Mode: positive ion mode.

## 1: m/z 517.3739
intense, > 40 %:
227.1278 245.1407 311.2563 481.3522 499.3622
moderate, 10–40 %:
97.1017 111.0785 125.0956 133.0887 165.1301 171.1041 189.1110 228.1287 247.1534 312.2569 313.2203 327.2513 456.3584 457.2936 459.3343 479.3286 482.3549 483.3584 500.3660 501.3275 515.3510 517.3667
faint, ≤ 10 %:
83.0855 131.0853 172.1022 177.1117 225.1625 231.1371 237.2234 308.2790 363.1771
Ion formula probably C28H53O8+. It comes off at 6.5 min.
Annotated peaks: 83.0855 C6H11+ | 97.1017 C7H13+ | 125.0956 C8H13O+ | 131.0853 C10H11+ | 189.1110 C9H17O4+ | 225.1625 C17H21+ | 227.1278 C12H19O4+ | 231.1371 C15H19O2+ | 247.1534 C12H23O5+ | 311.2563 C19H35O3+ | 327.2513 C19H35O4+ (loss of C9H18O4) | 459.3343 C25H47O7+ (loss of C3H6O) | 481.3522 C28H49O6+ (loss of 2 H2O) | 499.3622 C28H51O7+ (loss of H2O)

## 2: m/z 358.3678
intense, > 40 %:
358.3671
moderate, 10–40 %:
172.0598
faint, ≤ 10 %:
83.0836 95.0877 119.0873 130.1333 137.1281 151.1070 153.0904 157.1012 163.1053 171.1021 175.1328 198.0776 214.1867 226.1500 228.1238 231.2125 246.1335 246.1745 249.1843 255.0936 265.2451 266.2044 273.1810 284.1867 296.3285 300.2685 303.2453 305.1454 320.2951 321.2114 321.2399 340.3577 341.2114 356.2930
Ion formula probably C22H48NO2+. It comes off at 6.6 min.

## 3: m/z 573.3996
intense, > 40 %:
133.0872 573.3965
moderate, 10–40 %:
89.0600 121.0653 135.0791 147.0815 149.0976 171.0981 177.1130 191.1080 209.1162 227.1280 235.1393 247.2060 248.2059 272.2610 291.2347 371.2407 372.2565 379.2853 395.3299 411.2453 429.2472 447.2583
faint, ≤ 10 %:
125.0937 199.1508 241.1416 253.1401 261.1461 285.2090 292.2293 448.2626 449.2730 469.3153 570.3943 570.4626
Ion formula probably C31H57O9+. This scan alone may not settle the call. It comes off at 6.8 min.

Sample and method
Listed for the study as a whole: Homo sapiens, environmental samples
Acquired on: maXis
Preparation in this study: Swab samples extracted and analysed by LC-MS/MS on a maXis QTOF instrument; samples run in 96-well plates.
Sample: material: house floor surface
Dataset: Amazon skin and environmental samples
Keywords: Amazon, skin, environment
Accession: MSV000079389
